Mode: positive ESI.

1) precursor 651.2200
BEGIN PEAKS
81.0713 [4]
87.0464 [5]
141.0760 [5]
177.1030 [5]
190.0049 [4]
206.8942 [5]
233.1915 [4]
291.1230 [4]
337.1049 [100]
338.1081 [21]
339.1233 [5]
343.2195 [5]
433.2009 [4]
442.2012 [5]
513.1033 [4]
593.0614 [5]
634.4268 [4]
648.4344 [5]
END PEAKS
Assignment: Tentative composition C36H36NaO10+. (p = 0.60). It comes off at 366 s.
Fragment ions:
- 233.1915: C16H25O+
- 291.1230: C16H19O5+
- 339.1233: C20H19O5+

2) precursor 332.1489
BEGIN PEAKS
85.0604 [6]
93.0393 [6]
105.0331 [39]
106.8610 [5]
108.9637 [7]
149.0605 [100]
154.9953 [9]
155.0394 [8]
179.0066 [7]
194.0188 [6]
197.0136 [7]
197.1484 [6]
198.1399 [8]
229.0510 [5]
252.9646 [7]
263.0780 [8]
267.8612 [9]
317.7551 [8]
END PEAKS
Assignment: Tentative composition C18H22NO5+. (p = 0.86). It comes off at 348 s.
Fragment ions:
- 105.0331: C7H5O+
- 149.0605: C9H9O2+
- 229.0510: C13H9O4+

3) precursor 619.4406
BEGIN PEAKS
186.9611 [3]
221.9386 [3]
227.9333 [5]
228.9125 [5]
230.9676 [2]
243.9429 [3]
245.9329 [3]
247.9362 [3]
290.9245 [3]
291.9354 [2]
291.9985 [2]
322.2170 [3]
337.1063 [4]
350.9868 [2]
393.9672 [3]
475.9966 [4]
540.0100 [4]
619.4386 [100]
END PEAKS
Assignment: Tentative composition C31H64NaO10+. This ion alone may not settle the call. It comes off at 360 s.

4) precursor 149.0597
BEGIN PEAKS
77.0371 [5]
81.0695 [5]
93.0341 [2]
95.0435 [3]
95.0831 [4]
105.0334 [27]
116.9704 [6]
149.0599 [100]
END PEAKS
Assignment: [M+H]+ of C9H8O2; best candidate, uncertain: Cinnamic acid, O=C(O)C=Cc1ccccc1. (p = 0.53). It comes off at 352 s.
Possible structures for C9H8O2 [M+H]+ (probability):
- Cinnamic acid, O=C(O)C=Cc1ccccc1 (0.53)
- Vinyl benzoate, C=COC(=O)c1ccccc1 (0.07)
- none of these (0.40)
Fragment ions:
- 93.0341: C6H5O+
- 105.0334: C7H5O+
- 149.0599: C9H9O2+ precursor

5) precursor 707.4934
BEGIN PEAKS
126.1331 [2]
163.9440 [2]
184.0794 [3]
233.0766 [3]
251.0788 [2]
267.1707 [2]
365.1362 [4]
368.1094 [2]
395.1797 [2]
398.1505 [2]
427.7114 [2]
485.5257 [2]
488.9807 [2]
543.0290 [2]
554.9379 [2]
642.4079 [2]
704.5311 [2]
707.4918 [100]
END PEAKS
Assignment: Tentative composition C35H72NaO12+. This ion alone may not settle the call. It comes off at 363 s.

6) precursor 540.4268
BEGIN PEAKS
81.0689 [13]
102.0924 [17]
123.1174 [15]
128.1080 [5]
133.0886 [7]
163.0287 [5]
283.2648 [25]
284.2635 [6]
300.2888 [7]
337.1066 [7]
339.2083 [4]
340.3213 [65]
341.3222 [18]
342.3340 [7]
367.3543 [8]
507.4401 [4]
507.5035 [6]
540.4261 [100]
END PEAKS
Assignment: Tentative composition C31H58NO6+. (p = 0.62). It comes off at 356 s.
Fragment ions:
- 81.0689: C6H9+
- 102.0924: C5H12NO+
- 123.1174: C9H15+
- 128.1080: C7H14NO+
- 283.2648: C18H35O2+
- 300.2888: C18H38NO2+
- 340.3213: C21H42NO2+
- 540.4261: C31H58NO6+ precursor

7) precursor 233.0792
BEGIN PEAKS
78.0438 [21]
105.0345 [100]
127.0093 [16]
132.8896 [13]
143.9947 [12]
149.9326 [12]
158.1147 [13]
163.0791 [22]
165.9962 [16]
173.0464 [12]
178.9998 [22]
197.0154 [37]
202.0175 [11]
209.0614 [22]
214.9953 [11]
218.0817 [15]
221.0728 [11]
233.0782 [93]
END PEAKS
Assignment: Tentative composition C11H14NaO4+. This ion alone may not settle the call. Some main peaks are unassigned, so the spectrum may be mixed. It comes off at 332 s.

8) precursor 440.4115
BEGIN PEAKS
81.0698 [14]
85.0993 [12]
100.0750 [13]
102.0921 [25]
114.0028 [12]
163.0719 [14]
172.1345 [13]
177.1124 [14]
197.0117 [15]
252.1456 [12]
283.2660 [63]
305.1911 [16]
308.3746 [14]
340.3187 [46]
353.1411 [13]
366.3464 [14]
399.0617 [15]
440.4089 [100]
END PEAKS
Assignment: Tentative composition C27H54NO3+. The call may need more than this one scan. Some main peaks are unassigned, so the spectrum may be mixed. It comes off at 350 s.

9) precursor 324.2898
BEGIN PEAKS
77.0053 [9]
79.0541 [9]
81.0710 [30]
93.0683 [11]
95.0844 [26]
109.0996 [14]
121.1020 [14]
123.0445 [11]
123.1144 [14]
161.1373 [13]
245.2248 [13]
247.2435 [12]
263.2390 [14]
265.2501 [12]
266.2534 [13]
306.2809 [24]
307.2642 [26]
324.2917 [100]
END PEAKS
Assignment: Ion formula C20H38NO2+; adduct and structure open. This scan alone may not settle the call. It comes off at 356 s.

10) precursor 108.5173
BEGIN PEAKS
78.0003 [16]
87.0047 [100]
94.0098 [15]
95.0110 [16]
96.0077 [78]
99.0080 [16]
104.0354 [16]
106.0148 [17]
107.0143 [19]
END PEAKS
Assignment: No annotation. It comes off at 369 s.

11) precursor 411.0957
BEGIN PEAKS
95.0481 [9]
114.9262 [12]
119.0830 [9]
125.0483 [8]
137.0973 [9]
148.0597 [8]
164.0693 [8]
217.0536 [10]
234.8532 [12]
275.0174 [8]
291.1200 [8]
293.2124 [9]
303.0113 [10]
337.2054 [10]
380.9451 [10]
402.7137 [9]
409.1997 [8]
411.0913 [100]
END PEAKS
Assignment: Tentative composition C20H15F3N2NaO3+. This ion alone may not settle the call. It comes off at 343 s.

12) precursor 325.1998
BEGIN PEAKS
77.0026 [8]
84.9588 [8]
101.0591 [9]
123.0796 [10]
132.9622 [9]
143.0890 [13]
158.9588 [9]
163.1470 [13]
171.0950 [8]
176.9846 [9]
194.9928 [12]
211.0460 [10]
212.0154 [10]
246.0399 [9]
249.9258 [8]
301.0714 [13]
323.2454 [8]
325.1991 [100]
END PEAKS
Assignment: Ion formula C16H30NaO5+; adduct and structure open. This ion alone may not settle the call. It comes off at 371 s.

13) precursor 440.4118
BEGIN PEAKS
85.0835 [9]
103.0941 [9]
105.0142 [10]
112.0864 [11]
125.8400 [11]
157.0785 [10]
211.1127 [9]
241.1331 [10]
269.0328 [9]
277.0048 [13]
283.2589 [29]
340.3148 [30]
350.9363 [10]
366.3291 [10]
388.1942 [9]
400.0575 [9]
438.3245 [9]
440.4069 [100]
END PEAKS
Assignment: Tentative composition C27H54NO3+. The call may need more than this one scan. It comes off at 349 s.

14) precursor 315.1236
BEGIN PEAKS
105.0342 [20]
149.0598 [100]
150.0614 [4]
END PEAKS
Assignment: [M+H]+ of C18H18O5; a weak lead is Diethylene glycol dibenzoate, O=C(OCCOCCOC(=O)c1ccccc1)c1ccccc1 or something close to it. This scan alone may not settle the call. (p = 0.51). It comes off at 350 s.
Possible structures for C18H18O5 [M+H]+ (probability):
- Diethylene glycol dibenzoate, O=C(OCCOCCOC(=O)c1ccccc1)c1ccccc1 (0.44)
- none of these (0.56)
Fragment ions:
- 105.0342: C7H5O+
- 149.0598: C9H9O2+

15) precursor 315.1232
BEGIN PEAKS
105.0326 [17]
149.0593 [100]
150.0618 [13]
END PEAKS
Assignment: [M+H]+ of C18H18O5, probably Diethylene glycol dibenzoate, O=C(OCCOCCOC(=O)c1ccccc1)c1ccccc1. This scan alone may not settle the call. (p = 0.87). It comes off at 373 s.
Possible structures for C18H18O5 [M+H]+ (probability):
- Diethylene glycol dibenzoate, O=C(OCCOCCOC(=O)c1ccccc1)c1ccccc1 (0.87)
- none of these (0.13)
Fragment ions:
- 105.0326: C7H5O+ benzoyl
- 149.0593: C9H9O2+ (piece *CCOC(=O)c1ccccc1)

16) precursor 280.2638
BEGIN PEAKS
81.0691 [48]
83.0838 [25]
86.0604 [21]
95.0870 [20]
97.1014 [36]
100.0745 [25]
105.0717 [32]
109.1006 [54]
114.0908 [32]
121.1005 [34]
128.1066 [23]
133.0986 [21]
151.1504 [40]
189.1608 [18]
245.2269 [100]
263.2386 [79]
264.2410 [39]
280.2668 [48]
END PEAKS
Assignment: Tentatively the lipid FA 18:2 amide (C18H33NO, [M+H]+). (p = 0.57). It comes off at 376 s.
Fragment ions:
- 81.0691: C6H9+
- 86.0604: C4H8NO+
- 97.1014: C7H13+
- 109.1006: C8H13+
- 114.0908: C6H12NO+
- 121.1005: C9H13+
- 128.1066: C7H14NO+
- 245.2269: C18H29+
- 263.2386: C18H31O+
- 280.2668: C18H34NO+ precursor

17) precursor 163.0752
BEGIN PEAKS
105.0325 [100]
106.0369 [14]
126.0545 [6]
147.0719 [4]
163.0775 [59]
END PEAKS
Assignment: Ranked ion formulas (unconfirmed): C10H11O2+ (38% of fragment height). It comes off at 328 s.

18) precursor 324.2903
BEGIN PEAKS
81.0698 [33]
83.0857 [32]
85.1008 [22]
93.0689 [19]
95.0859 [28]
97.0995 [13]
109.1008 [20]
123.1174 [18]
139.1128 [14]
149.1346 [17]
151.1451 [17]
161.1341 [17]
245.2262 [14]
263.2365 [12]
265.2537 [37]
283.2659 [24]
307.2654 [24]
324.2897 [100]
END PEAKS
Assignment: Ion formula C20H38NO2+; adduct and structure open. It comes off at 355 s.

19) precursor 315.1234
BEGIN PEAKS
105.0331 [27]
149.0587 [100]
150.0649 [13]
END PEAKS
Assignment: [M+H]+ of C18H18O5, probably Diethylene glycol dibenzoate, O=C(OCCOCCOC(=O)c1ccccc1)c1ccccc1. This scan alone may not settle the call. (p = 0.87). It comes off at 373 s.
Possible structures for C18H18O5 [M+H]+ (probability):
- Diethylene glycol dibenzoate, O=C(OCCOCCOC(=O)c1ccccc1)c1ccccc1 (0.87)
- none of these (0.13)
Fragment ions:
- 105.0331: C7H5O+ benzoyl
- 149.0587: C9H9O2+ (piece *CCOC(=O)c1ccccc1)

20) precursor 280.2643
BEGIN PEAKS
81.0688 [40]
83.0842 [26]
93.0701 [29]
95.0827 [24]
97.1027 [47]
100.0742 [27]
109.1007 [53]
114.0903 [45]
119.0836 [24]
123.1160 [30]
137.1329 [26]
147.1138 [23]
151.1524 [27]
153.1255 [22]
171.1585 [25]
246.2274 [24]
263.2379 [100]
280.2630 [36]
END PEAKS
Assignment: Likely the lipid FA 18:2 amide (C18H33NO, [M+H]+). It comes off at 377 s.

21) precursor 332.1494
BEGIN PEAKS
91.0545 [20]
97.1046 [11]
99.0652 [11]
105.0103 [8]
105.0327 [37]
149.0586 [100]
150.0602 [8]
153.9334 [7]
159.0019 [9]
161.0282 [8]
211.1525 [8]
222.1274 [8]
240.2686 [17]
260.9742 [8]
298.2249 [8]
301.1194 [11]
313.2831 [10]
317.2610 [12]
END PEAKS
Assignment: Ion formula C18H22NO5+; adduct and structure open. It comes off at 342 s.

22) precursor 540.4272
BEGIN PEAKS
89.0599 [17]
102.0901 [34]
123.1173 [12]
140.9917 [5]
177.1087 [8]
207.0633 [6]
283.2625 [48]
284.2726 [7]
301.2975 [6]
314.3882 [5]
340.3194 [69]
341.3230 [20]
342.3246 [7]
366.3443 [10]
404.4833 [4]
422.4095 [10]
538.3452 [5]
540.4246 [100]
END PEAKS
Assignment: Tentative composition C31H58NO6+. (p = 0.83). It comes off at 358 s.
Fragment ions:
- 123.1173: C9H15+
- 283.2625: C18H35O2+
- 340.3194: C21H42NO2+
- 540.4246: C31H58NO6+ precursor

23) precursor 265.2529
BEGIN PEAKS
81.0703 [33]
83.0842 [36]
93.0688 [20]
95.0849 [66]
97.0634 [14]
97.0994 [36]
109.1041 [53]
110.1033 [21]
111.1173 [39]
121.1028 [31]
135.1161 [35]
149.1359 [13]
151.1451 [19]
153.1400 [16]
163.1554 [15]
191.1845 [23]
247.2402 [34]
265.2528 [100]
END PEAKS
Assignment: Ion formula C18H33O+; adduct and structure open. It comes off at 354 s.

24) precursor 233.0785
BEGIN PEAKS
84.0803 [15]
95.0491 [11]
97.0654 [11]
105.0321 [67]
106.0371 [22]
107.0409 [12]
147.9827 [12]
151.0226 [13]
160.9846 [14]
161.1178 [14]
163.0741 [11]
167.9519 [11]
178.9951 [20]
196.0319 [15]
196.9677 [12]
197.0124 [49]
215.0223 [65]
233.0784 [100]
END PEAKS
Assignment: Low-mass fragments fit 97.0654 C6H9O+, 84.0803 C5H10N+. Possible markers: 84.0803 (lysine or pipecolate immonium). It comes off at 331 s.

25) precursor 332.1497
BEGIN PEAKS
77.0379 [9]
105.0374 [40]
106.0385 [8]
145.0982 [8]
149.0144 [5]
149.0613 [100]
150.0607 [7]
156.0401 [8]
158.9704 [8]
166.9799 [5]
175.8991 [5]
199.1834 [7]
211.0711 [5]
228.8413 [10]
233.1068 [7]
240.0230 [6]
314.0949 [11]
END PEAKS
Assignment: Ion formula C18H22NO5+; adduct and structure open. This scan alone may not settle the call. Some main peaks are unassigned, so the spectrum may be mixed. It comes off at 335 s.

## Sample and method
Mass spectrometer: maXis
Run details: run type: blank
Dataset: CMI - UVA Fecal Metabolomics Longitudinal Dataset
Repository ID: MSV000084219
